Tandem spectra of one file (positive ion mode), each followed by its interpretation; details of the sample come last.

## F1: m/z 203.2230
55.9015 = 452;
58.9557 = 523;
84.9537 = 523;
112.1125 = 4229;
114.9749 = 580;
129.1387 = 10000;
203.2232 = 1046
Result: [M+H]+ of C10H26N4; best candidate, uncertain: Spermine, NCCCNCCCCNCCCN. Confidence 0.61. RT = 211 s.
Assigned peaks: 203.2232 = C10H27N4+ precursor | 129.1387 = C7H17N2+ (C3H10N2 lost)
Structure candidates for C10H26N4 [M+H]+, most likely first: Spermine, NCCCNCCCCNCCCN (61%) | Thermospermine, NCCCCNCCCNCCCN (17%) | other (22%)

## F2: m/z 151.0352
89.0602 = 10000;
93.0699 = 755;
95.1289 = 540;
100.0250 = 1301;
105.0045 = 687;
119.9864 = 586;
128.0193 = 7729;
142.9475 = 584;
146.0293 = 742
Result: Unknown. RT = 213 s

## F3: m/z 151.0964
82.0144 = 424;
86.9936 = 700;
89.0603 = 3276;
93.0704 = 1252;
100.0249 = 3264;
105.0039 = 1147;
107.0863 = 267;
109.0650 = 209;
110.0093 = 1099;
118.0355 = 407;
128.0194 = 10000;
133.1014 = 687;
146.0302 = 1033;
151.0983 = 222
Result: Ion formula C6H15O4+; adduct and structure open. Some main peaks are unassigned, so the spectrum may be mixed. RT = 214 s

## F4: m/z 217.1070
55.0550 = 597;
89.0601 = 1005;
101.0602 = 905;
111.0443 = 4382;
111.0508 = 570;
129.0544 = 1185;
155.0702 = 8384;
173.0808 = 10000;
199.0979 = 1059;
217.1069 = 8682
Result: [M+H]+ of C10H16O5; best candidate, uncertain: Lactone G (AA-DEG), O=C1CCCCC(=O)OCCOCCO1. This scan alone may not settle the call. Confidence 0.58. RT = 219 s.
Assigned peaks: 217.1069 = C10H17O5+ precursor | 199.0979 = C10H15O4+ (H2O lost) | 173.0808 = C8H13O4+ (C2H4O lost) | 155.0702 = C8H11O3+ (C2H6O2 lost) | 129.0544 = C6H9O3+ (C4H8O2 lost) | 111.0443 = C6H7O2+ | 101.0602 = C5H9O2+ | 89.0601 = C4H9O2+ | 55.0550 = C4H7+
Structure candidates for C10H16O5 [M+H]+, most likely first: Lactone G (AA-DEG), O=C1CCCCC(=O)OCCOCCO1 (58%) | other (42%)

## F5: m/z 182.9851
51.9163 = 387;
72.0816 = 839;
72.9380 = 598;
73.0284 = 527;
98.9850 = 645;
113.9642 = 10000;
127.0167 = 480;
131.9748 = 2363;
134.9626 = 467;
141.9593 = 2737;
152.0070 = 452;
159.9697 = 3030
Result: Reads as inorganic or metal-containing ion. Confidence 0.80. RT = 225 s

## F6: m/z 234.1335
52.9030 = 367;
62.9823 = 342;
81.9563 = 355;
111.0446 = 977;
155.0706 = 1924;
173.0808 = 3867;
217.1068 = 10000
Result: Ion formula C10H20NO5+; adduct and structure open. This scan alone may not settle the call. RT = 225 s

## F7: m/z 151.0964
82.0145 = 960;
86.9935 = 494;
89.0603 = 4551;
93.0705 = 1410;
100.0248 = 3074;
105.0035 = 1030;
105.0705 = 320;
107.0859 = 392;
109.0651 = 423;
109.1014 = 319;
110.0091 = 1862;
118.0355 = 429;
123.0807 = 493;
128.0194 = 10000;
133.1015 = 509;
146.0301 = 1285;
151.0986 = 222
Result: Ion formula C6H15O4+; adduct and structure open. Some main peaks are unassigned, so the spectrum may be mixed. RT = 228 s

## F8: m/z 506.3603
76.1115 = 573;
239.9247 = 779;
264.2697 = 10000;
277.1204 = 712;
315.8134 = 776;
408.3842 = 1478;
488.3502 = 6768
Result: Probably CerP 26:1;O2, C26H52NO6P, as [M+H]+. Confidence 0.78. RT = 231 s.
Assigned peaks: 488.3502 = C26H51NO5P+ (H2O lost) | 408.3842 = C26H50NO2+ (H3PO4 lost) | 277.1204 = C12H22O5P+ | 264.2697 = C18H34N+

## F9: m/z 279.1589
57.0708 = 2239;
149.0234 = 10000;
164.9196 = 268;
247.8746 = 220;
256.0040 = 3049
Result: Ion C16H23O4+, likely [M+H]+ of C16H22O4; structure open. Confidence 0.96. RT = 234 s.
Assigned peaks: 149.0234 = C8H5O3+ | 57.0708 = C4H9+
Structure candidates for C16H22O4 [M+H]+, most likely first: Dibutyl phthalate, CCCCOC(=O)c1ccccc1C(=O)OCCCC (30%) | Diisobutyl phthalate, CC(C)COC(=O)c1ccccc1C(=O)OCC(C)C (14%) | Octyl hydrogen phthalate, CCCCCCCCOC(=O)c1ccccc1C(=O)O (3%) | other (53%)

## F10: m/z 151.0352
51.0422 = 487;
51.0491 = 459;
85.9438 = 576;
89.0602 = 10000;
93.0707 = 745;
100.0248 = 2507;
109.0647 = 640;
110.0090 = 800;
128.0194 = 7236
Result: Unknown. RT = 234 s

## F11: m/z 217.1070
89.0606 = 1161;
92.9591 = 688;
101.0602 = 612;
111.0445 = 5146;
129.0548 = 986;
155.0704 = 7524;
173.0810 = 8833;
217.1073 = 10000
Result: [M+H]+ of C10H16O5; best candidate, uncertain: Lactone G (AA-DEG), O=C1CCCCC(=O)OCCOCCO1. Confidence 0.61. RT = 240 s.
Assigned peaks: 217.1073 = C10H17O5+ precursor | 173.0810 = C8H13O4+ (C2H4O lost) | 155.0704 = C8H11O3+ (C2H6O2 lost) | 129.0548 = C6H9O3+ (C4H8O2 lost) | 111.0445 = C6H7O2+ | 101.0602 = C5H9O2+ | 89.0606 = C4H9O2+
Structure candidates for C10H16O5 [M+H]+, most likely first: Lactone G (AA-DEG), O=C1CCCCC(=O)OCCOCCO1 (61%) | other (39%)

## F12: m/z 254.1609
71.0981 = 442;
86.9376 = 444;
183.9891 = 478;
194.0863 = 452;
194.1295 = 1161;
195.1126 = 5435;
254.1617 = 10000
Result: Tentative composition C11H20N5O2+. Confidence 0.57. RT = 241 s.
Assigned peaks: 254.1617 = C11H20N5O2+ precursor | 194.1295 = C10H16N3O+ (CH4N2O lost)
Structure candidates for C11H19N5O2 [M+H]+, most likely first: Verpacamide A, NC(N)=NCCCC1NC(=O)C2CCCN2C1=O (31%) | other (69%)

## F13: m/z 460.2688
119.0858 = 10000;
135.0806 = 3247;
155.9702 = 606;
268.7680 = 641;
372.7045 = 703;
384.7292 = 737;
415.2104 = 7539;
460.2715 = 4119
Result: Tentative composition C26H38NO6+. Confidence 0.59. RT = 242 s.
Assigned peaks: 460.2715 = C26H38NO6+ precursor | 135.0806 = C9H11O+ | 119.0858 = C9H11+

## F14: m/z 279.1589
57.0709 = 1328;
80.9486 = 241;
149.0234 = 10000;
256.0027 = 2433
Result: Tentatively Dibutyl phthalate, CCCCOC(=O)c1ccccc1C(=O)OCCCC or a related isomer (C16H22O4, [M+H]+). Confidence 0.54. RT = 244 s.
Assigned peaks: 149.0234 = C8H5O3+ | 57.0709 = C4H9+
Structure candidates for C16H22O4 [M+H]+, most likely first: Dibutyl phthalate, CCCCOC(=O)c1ccccc1C(=O)OCCCC (54%) | Diisobutyl phthalate, CC(C)COC(=O)c1ccccc1C(=O)OCC(C)C (11%) | other (35%)

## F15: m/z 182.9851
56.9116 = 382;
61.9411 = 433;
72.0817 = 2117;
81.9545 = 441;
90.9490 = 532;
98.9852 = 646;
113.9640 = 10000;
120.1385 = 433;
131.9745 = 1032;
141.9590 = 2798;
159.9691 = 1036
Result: Probably not a sample metabolite as such: iron adduct ion, FeC5H7N2O2+. Confidence 0.82. RT = 245 s

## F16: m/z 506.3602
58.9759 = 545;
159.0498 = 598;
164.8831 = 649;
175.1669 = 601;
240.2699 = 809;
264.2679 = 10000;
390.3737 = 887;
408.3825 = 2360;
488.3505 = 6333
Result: Ion formula C26H53NO6P+; adduct and structure open. This scan alone may not settle the call. RT = 251 s

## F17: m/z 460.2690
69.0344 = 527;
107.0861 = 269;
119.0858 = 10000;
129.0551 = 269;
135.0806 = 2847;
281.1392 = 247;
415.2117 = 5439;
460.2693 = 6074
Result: Mass differences fit C2H7N to 415.2117. Formula candidates: C26H38NO6+, score 0.88. Assuming C26H38NO6+: fragments: 415.2117 C24H31O6+, 135.0806 C9H11O+, 119.0858 C9H11+, 69.0344 C4H5O+. RT = 253 s

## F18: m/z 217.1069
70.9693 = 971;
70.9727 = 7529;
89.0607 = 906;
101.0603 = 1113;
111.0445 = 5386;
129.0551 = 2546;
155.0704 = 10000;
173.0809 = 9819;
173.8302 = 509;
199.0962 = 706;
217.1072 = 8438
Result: [M+H]+ of C10H16O5; best candidate, uncertain: Lactone G (AA-DEG), O=C1CCCCC(=O)OCCOCCO1. This scan alone may not settle the call. Confidence 0.58. RT = 261 s.
Assigned peaks: 217.1072 = C10H17O5+ precursor | 173.0809 = C8H13O4+ (C2H4O lost) | 155.0704 = C8H11O3+ (C2H6O2 lost) | 129.0551 = C6H9O3+ (C4H8O2 lost) | 111.0445 = C6H7O2+ | 101.0603 = C5H9O2+ | 89.0607 = C4H9O2+
Structure candidates for C10H16O5 [M+H]+, most likely first: Lactone G (AA-DEG), O=C1CCCCC(=O)OCCOCCO1 (58%) | other (42%)

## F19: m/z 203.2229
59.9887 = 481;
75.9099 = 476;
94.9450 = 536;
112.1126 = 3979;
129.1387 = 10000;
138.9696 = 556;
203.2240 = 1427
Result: [M+H]+ of C10H26N4, probably Spermine, NCCCNCCCCNCCCN. Confidence 0.89. RT = 263 s.
Assigned peaks: 203.2240 = C10H27N4+ precursor | 129.1387 = C7H17N2+ (*CCCCNCCCN)
Structure candidates for C10H26N4 [M+H]+, most likely first: Spermine, NCCCNCCCCNCCCN (89%) | other (11%)

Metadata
Organism: Mus musculus
Acquired on: Q Exactive
Study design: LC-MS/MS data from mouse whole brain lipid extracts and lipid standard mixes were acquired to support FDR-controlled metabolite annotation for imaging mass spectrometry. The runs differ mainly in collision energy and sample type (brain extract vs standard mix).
Method: reverse phase LC, Q Exactive, positive mode
Genotype: wild type
Material: whole brain
Extract: chloroform lipid extract, 3x diluted
Dataset: MetaboLights MTBLS378 - GNPS FDR-controlled metabolite annotation for high-resolution imaging mass spectrometry imaging MS (LC-MS assay)
